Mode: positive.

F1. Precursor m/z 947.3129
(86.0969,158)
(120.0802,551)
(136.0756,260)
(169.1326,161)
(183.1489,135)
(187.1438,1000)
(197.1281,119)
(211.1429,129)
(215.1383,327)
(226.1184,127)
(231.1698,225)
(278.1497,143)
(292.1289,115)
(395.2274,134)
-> Low-mass fragments fit 120.0802 C8H10N+, 86.0969 C5H12N+. Often a marker: 120.0802 (phenylalanine immonium), 86.0969 (leucine or isoleucine immonium); isomers are possible. No formula scored well. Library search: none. Retention 5.3 min.

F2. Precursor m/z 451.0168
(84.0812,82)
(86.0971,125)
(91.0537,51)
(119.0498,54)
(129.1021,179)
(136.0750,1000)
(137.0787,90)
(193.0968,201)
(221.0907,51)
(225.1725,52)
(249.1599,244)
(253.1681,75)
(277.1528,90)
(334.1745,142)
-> Low-mass fragments fit 91.0537 C7H7+, 86.0971 C5H12N+, 84.0812 C5H10N+. No formula scored well. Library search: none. Retention 4.5 min.

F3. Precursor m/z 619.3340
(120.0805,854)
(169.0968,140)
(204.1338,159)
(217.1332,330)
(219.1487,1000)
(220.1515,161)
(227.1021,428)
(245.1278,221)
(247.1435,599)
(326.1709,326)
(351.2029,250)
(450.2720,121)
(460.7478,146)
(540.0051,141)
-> Low-mass fragments fit 120.0805 C8H10N+. Often a marker: 120.0805 (phenylalanine immonium); isomers are possible. No formula scored well. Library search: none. Retention 4.5 min.

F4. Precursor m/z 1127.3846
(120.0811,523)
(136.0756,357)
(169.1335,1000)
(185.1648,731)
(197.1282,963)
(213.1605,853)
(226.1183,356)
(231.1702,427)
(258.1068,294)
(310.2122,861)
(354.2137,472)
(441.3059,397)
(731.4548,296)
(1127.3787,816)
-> Low-mass fragments fit 120.0811 C8H10N+. Often a marker: 120.0811 (phenylalanine immonium); isomers are possible. No formula scored well. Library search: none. Retention 5.2 min.

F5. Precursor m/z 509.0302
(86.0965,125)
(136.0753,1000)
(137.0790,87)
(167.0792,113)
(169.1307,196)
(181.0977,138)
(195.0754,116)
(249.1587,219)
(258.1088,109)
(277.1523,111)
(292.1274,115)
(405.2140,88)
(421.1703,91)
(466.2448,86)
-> Low-mass fragments fit 86.0965 C5H12N+. No formula scored well. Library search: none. Retention 5.0 min.

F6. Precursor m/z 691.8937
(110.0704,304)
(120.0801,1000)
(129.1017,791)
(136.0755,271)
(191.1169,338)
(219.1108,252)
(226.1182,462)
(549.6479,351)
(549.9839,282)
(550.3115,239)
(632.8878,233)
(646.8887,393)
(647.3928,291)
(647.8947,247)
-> Low-mass fragments fit 120.0801 C8H10N+, 110.0704 C5H8N3+. Often a marker: 120.0801 (phenylalanine immonium), 110.0704 (histidine immonium); isomers are possible. No formula scored well. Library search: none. Retention 4.7 min.

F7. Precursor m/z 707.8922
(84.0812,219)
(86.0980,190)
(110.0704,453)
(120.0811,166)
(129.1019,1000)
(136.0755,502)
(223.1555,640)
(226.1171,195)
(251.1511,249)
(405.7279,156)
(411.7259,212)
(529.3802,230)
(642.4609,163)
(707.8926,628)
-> Low-mass fragments fit 120.0811 C8H10N+, 110.0704 C5H8N3+, 84.0812 C5H10N+. Often a marker: 120.0811 (phenylalanine immonium), 110.0704 (histidine immonium), 84.0812 (lysine or pipecolate immonium); isomers are possible. No formula scored well. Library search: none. Retention 4.7 min.

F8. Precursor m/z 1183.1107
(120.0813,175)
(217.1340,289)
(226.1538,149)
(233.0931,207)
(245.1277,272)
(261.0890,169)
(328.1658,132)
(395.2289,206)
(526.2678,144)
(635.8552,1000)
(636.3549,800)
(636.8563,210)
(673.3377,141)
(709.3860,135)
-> Low-mass fragments fit 120.0813 C8H10N+. Often a marker: 120.0813 (phenylalanine immonium); isomers are possible. No formula scored well. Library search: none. Retention 5.3 min.

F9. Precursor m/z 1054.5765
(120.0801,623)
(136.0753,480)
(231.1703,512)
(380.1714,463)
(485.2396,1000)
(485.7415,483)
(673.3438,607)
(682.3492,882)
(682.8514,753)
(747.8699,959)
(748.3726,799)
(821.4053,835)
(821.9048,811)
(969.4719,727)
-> Low-mass fragments fit 120.0801 C8H10N+. Often a marker: 120.0801 (phenylalanine immonium); isomers are possible. No formula scored well. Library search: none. Retention 5.2 min.

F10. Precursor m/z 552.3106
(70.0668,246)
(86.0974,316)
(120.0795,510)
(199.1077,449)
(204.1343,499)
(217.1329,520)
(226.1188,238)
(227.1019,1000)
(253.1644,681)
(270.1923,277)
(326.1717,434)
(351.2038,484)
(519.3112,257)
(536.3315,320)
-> No formula scored well. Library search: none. Retention 4.8 min.

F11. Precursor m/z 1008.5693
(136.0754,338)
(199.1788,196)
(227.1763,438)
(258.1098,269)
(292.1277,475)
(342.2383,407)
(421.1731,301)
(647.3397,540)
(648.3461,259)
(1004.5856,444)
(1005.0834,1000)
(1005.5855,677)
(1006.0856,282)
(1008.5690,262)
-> No formula scored well. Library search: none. Retention 5.0 min.

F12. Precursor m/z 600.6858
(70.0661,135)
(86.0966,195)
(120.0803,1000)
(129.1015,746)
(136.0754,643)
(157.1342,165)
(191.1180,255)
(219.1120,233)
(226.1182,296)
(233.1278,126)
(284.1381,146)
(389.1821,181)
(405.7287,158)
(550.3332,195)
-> Low-mass fragments fit 157.1342 C8H17N2O+, 120.0803 C8H10N+, 86.0966 C5H12N+. Often a marker: 120.0803 (phenylalanine immonium), 86.0966 (leucine or isoleucine immonium); isomers are possible. No formula scored well. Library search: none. Retention 4.5 min.

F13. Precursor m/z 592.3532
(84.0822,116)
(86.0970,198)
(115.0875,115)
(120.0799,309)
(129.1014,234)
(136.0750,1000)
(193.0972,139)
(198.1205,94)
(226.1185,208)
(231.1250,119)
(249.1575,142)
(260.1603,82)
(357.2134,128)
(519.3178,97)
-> Low-mass fragments fit 120.0799 C8H10N+, 86.0970 C5H12N+. Often a marker: 120.0799 (phenylalanine immonium), 86.0970 (leucine or isoleucine immonium); isomers are possible. No formula scored well. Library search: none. Retention 4.6 min.

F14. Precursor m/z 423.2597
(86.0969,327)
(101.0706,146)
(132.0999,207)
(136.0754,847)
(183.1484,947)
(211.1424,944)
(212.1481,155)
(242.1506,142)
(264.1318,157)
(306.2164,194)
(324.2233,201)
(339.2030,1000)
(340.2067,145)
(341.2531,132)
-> Low-mass fragments fit 101.0706 C4H9N2O+, 86.0969 C5H12N+. Often a marker: 86.0969 (leucine or isoleucine immonium); isomers are possible. No formula scored well. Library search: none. Retention 4.5 min.

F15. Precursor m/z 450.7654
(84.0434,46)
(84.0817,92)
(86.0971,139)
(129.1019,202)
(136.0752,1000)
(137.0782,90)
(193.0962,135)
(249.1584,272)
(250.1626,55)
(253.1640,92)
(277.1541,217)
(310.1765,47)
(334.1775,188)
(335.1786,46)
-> Low-mass fragments fit 86.0971 C5H12N+, 84.0817 C5H10N+. No formula scored well. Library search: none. Retention 4.5 min.

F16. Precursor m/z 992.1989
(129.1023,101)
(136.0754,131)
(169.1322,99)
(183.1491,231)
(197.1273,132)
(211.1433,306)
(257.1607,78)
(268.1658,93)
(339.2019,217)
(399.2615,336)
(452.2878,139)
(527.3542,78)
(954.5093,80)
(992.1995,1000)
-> Low-mass fragments fit 129.1023 C6H13N2O+. No formula scored well. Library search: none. Retention 4.6 min.

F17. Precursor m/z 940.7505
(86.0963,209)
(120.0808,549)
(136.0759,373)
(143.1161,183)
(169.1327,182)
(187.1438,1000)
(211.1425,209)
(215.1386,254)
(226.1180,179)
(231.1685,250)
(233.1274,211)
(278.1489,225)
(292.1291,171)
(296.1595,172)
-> Low-mass fragments fit 136.0759 C8H10NO+, 120.0808 C8H10N+, 86.0963 C5H12N+. Often a marker: 136.0759 (tyrosine immonium), 120.0808 (phenylalanine immonium), 86.0963 (leucine or isoleucine immonium); isomers are possible. No formula scored well. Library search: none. Retention 5.3 min.

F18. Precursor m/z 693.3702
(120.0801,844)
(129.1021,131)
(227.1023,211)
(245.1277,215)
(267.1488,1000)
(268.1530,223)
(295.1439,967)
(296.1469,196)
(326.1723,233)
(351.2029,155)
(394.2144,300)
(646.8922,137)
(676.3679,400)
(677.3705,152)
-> Low-mass fragments fit 120.0801 C8H10N+. Often a marker: 120.0801 (phenylalanine immonium); isomers are possible. No formula scored well. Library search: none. Retention 4.8 min.

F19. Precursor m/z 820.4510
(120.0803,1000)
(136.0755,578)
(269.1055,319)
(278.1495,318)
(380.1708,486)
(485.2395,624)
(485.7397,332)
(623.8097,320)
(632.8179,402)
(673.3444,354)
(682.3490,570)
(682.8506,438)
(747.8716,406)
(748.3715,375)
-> Low-mass fragments fit 120.0803 C8H10N+. Often a marker: 120.0803 (phenylalanine immonium); isomers are possible. No formula scored well. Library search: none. Retention 5.1 min.

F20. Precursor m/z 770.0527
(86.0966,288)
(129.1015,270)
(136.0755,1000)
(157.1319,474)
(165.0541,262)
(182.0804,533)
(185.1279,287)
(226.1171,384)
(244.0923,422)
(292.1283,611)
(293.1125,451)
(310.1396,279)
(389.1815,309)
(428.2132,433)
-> Low-mass fragments fit 86.0966 C5H12N+. Often a marker: 86.0966 (leucine or isoleucine immonium); isomers are possible. No formula scored well. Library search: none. Retention 4.6 min.

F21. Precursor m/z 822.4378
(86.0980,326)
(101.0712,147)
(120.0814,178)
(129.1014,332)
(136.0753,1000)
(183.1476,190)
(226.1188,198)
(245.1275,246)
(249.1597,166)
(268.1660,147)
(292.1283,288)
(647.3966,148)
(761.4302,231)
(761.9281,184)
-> Low-mass fragments fit 120.0814 C8H10N+, 101.0712 C4H9N2O+. Often a marker: 120.0814 (phenylalanine immonium); isomers are possible. No formula scored well. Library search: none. Retention 4.7 min.

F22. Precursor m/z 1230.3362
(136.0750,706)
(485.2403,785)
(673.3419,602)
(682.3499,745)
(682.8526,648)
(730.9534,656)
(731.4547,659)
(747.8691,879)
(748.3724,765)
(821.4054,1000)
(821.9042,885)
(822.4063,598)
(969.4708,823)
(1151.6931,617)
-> No formula scored well. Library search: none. Retention 5.2 min.

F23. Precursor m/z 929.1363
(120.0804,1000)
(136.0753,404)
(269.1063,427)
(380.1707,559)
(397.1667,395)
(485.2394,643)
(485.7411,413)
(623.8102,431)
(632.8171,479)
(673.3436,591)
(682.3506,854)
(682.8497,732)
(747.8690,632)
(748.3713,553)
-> Low-mass fragments fit 120.0804 C8H10N+. Often a marker: 120.0804 (phenylalanine immonium); isomers are possible. No formula scored well. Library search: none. Retention 5.1 min.

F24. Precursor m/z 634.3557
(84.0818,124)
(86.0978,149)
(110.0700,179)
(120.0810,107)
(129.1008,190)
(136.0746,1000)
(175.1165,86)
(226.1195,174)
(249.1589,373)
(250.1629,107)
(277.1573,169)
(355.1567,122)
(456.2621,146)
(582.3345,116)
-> Best ion formula, uncertain: C30H48N7O8+. Retention 4.6 min.

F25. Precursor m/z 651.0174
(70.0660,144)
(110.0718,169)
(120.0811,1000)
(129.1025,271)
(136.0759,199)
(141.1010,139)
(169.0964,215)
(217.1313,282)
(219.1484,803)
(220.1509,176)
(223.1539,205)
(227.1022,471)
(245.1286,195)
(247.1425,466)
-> Low-mass fragments fit 136.0759 C8H10NO+, 129.1025 C6H13N2O+, 120.0811 C8H10N+. Often a marker: 136.0759 (tyrosine immonium), 120.0811 (phenylalanine immonium); isomers are possible. No formula scored well. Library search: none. Retention 4.5 min.

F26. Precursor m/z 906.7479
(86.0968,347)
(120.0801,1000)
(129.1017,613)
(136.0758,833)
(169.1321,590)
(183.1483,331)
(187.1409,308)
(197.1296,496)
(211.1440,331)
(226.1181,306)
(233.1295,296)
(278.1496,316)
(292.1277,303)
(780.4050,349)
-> Low-mass fragments fit 136.0758 C8H10NO+, 120.0801 C8H10N+, 86.0968 C5H12N+. Often a marker: 136.0758 (tyrosine immonium), 120.0801 (phenylalanine immonium), 86.0968 (leucine or isoleucine immonium); isomers are possible. No formula scored well. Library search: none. Retention 5.3 min.

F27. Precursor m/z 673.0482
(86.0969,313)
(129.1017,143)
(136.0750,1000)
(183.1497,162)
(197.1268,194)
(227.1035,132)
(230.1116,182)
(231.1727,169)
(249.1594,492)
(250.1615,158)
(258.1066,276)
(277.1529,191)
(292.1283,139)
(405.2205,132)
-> Low-mass fragments fit 86.0969 C5H12N+. Often a marker: 86.0969 (leucine or isoleucine immonium); isomers are possible. No formula scored well. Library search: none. Retention 5.0 min.

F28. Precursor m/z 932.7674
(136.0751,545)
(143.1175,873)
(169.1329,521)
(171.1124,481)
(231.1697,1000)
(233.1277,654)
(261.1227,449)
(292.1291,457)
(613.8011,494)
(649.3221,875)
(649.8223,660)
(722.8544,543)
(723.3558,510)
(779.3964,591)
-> No formula scored well. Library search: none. Retention 5.3 min.

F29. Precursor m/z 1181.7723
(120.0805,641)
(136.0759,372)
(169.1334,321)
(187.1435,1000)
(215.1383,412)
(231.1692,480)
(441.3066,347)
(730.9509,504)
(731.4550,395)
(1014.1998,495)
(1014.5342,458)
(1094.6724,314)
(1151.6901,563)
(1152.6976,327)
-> Low-mass fragments fit 136.0759 C8H10NO+, 120.0805 C8H10N+. Often a marker: 136.0759 (tyrosine immonium), 120.0805 (phenylalanine immonium); isomers are possible. No formula scored well. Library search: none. Retention 5.3 min.

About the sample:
Source given for the study: food metagenome
MS platform: maXis
Material: food
Method: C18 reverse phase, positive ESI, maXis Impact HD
Extract: ethanol-water
Title: GFOP - Food - Plate1-26;28
